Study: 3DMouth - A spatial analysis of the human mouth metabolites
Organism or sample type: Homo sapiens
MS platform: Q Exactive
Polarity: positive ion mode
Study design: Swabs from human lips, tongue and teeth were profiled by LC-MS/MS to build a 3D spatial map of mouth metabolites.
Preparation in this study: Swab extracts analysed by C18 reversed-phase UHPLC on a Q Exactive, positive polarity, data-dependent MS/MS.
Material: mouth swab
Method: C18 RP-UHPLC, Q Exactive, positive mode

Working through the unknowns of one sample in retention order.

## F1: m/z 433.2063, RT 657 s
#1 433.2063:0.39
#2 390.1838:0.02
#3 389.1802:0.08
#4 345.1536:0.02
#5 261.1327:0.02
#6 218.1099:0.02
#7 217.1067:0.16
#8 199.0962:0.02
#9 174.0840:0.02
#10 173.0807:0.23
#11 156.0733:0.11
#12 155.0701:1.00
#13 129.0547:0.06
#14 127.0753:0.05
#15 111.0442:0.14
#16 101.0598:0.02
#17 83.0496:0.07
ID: [M+H]+ of C20H32O10; best candidate, uncertain: 1,4,7,14,17,20-hexaoxacyclohexacosane-8,13,21,26-tetrone, O=C1CCCCC(=O)OCCOCCOC(=O)CCCCC(=O)OCCOCCO1. Estimated probability 0.67.
Structure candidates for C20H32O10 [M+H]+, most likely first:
  1,4,7,14,17,20-hexaoxacyclohexacosane-8,13,21,26-tetrone, O=C1CCCCC(=O)OCCOCCOC(=O)CCCCC(=O)OCCOCCO1 0.67
  something else 0.33
Annotated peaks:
  83.0496: C5H7O+
  111.0442: C6H7O2+
  127.0753: C7H11O2+
  129.0547: C6H9O3+
  155.0701: C8H11O3+
  173.0807: C8H13O4+
  217.1067: C10H17O5+
  389.1802: C18H29O9+ (loss of C2H4O)
  433.2063: precursor

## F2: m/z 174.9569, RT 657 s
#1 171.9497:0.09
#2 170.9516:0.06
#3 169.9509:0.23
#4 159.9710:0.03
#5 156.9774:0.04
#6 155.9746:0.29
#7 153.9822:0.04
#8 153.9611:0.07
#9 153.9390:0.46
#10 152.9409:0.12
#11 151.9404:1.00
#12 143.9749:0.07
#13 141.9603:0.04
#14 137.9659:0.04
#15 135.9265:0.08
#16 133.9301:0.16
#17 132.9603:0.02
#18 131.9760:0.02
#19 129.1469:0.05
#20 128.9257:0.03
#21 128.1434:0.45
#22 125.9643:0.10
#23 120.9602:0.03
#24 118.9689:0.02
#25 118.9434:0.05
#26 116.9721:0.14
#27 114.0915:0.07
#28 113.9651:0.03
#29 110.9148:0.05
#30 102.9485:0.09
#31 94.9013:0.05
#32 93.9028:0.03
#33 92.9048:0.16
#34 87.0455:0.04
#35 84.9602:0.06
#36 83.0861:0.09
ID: Reads as inorganic or metal-containing ion. Estimated probability 0.80.

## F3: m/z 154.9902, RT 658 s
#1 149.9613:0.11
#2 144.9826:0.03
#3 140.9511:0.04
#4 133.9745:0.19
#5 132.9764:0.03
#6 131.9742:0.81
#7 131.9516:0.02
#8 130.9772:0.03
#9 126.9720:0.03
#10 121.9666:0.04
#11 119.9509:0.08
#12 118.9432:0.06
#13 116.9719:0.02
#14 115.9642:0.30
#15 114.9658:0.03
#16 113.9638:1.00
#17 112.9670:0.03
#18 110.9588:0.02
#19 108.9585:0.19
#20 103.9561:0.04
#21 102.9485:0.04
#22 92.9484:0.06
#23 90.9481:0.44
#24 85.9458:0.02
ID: Reads as inorganic or metal-containing ion. Estimated probability 0.80.

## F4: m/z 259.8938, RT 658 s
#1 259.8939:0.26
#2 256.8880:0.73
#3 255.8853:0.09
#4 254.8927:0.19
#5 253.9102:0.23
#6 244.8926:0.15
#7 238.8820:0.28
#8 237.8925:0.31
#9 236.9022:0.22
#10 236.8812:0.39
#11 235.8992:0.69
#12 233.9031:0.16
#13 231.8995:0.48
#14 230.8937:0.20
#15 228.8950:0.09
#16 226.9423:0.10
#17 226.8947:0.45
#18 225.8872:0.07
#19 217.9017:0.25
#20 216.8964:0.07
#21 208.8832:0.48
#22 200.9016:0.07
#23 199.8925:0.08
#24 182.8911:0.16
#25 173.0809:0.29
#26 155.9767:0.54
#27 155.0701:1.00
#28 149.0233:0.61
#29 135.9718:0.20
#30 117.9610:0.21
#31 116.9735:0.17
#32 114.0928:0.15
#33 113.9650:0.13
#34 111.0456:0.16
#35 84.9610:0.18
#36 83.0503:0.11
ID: Reads as inorganic or metal-containing ion. Estimated probability 0.80.

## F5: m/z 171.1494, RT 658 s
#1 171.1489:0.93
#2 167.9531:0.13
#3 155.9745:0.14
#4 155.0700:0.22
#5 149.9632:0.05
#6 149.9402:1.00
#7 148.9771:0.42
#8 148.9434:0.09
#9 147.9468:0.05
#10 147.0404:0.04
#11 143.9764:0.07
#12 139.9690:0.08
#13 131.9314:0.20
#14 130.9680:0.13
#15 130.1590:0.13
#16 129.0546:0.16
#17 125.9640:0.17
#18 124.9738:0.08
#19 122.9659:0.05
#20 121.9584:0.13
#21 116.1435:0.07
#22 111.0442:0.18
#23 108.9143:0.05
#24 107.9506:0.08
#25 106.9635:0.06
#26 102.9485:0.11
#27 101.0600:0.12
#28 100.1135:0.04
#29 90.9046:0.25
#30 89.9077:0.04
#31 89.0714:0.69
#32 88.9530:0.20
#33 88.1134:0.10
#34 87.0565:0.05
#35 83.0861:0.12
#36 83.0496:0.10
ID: C9H19N2O+; most likely C9H18N2O as [M+H]+. No structure assigned. Much of the strong signal is not assigned to this ion.

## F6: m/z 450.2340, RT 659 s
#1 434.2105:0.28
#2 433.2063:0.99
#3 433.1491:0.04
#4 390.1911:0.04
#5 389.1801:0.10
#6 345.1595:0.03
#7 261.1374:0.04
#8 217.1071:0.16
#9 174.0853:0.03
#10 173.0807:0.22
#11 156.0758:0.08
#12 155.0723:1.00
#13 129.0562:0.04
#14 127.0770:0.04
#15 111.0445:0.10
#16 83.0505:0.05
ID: [M+NH4]+ of C20H32O10, probably 1,4,7,14,17,20-hexaoxacyclohexacosane-8,13,21,26-tetrone, O=C1CCCCC(=O)OCCOCCOC(=O)CCCCC(=O)OCCOCCO1. Estimated probability 0.74.
Structure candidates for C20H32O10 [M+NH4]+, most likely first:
  1,4,7,14,17,20-hexaoxacyclohexacosane-8,13,21,26-tetrone, O=C1CCCCC(=O)OCCOCCOC(=O)CCCCC(=O)OCCOCCO1 0.74
  something else 0.26
Annotated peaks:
  83.0505: C5H7O+
  111.0445: C6H7O2+
  127.0770: C7H11O2+
  155.0723: C8H11O3+
  173.0807: C8H13O4+
  217.1071: C10H17O5+
  389.1801: C18H29O9+ (loss of C2H7NO)
  433.2063: C20H33O10+ (loss of NH3)

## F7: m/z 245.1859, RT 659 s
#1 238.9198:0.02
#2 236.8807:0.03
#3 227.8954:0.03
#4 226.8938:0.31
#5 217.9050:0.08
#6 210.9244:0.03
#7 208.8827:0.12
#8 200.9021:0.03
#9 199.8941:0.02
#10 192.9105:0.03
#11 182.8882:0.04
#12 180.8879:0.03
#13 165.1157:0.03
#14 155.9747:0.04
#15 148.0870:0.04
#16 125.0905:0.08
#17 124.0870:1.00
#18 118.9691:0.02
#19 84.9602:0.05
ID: Best ion formula, uncertain: C12H25N2O3+.

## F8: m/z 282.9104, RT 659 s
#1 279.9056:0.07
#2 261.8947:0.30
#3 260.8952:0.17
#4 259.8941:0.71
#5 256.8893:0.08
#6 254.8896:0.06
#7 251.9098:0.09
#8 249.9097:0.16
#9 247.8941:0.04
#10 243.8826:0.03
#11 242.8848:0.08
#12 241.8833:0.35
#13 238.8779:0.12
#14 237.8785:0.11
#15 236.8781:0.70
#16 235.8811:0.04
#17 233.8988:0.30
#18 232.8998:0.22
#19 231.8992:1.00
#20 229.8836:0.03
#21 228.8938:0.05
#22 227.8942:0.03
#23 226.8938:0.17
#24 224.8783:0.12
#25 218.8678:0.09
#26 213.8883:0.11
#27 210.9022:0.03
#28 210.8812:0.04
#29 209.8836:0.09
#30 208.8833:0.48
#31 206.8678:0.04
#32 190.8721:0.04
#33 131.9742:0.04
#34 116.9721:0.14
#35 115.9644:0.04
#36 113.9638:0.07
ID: Reads as inorganic or metal-containing ion. Estimated probability 0.80.

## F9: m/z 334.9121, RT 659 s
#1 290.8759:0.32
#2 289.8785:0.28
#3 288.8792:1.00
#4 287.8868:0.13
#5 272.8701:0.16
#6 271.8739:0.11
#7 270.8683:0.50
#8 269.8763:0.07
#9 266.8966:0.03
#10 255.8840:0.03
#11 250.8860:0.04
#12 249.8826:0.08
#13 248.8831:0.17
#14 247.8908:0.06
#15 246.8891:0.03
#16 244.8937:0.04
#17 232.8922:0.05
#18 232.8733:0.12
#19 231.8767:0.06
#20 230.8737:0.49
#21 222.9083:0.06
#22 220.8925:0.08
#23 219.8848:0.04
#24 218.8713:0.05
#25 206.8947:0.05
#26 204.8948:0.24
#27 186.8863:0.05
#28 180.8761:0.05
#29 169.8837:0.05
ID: Reads as inorganic or metal-containing ion. Estimated probability 0.80.

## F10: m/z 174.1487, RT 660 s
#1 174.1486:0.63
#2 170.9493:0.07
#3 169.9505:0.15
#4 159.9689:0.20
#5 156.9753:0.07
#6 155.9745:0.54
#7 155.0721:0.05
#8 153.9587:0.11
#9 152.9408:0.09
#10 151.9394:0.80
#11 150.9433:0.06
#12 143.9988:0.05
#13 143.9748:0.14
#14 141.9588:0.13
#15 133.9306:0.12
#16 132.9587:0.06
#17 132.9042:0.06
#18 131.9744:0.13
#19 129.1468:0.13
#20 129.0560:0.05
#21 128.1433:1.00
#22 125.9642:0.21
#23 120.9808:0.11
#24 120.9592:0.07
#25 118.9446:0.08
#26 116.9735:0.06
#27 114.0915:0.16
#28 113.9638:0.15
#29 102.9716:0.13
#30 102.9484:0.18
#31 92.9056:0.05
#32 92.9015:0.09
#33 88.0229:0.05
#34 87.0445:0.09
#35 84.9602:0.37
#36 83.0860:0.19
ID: C9H20NO2+; most likely C9H19NO2 as [M+H]+. No structure assigned. Much of the strong signal is not assigned to this ion.

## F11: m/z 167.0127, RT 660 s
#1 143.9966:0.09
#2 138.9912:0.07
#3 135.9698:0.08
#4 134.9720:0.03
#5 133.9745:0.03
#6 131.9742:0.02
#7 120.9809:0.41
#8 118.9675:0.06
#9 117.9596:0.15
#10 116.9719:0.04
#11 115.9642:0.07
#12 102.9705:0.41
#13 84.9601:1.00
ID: Reads as inorganic or metal-containing ion. Estimated probability 0.80.

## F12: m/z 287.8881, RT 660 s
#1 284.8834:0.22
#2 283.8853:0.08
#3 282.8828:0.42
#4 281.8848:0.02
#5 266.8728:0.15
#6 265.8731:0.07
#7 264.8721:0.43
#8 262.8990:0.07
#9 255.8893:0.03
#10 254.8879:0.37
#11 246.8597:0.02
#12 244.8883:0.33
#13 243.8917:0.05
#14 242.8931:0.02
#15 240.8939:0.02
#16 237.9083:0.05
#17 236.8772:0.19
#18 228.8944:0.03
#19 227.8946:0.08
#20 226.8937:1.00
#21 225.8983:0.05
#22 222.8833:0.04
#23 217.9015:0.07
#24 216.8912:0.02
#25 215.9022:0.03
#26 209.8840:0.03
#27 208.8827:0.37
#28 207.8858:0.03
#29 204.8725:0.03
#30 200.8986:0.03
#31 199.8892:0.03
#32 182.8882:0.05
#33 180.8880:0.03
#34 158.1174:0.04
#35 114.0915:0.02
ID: Reads as inorganic or metal-containing ion. Estimated probability 0.80.

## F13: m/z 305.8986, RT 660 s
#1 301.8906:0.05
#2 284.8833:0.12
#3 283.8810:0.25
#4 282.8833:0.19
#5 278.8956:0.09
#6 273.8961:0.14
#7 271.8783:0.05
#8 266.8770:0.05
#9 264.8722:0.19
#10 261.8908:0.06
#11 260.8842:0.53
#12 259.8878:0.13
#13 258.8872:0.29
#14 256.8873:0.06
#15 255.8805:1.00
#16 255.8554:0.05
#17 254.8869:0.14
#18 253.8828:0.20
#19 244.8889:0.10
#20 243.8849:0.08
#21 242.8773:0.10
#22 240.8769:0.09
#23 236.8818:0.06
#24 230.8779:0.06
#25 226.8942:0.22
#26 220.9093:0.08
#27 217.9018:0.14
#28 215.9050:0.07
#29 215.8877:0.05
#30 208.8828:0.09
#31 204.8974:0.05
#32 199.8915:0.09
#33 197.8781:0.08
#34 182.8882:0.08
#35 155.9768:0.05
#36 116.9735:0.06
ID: Reads as inorganic or metal-containing ion. Estimated probability 0.80.

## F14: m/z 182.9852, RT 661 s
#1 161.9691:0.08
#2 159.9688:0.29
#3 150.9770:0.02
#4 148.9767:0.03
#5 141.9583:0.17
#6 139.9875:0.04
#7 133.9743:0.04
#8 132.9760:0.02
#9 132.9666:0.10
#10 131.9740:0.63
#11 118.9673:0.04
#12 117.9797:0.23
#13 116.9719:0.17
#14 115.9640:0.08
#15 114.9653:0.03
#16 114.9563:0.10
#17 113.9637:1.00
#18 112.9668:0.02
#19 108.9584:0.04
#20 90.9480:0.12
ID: Reads as inorganic or metal-containing ion. Estimated probability 0.80.

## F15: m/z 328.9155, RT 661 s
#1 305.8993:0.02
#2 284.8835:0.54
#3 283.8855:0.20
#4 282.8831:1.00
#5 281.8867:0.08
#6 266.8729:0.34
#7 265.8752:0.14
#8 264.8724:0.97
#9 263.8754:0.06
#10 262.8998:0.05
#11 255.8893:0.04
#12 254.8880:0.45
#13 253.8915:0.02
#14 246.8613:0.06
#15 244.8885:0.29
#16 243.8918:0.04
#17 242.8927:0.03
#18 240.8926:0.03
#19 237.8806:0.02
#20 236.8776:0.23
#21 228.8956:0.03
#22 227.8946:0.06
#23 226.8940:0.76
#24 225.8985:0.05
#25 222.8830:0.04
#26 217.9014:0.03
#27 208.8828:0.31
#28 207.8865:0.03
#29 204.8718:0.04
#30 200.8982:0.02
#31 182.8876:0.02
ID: Reads as inorganic or metal-containing ion. Estimated probability 0.80.

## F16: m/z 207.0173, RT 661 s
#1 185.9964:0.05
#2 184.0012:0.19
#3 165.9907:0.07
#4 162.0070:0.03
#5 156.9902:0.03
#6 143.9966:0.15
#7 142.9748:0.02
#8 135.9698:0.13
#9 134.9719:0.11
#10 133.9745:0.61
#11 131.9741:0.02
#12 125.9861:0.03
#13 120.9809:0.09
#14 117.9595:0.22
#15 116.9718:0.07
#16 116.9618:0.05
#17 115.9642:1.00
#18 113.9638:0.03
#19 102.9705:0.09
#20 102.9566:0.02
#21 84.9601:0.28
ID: Reads as inorganic or metal-containing ion. Estimated probability 0.80.
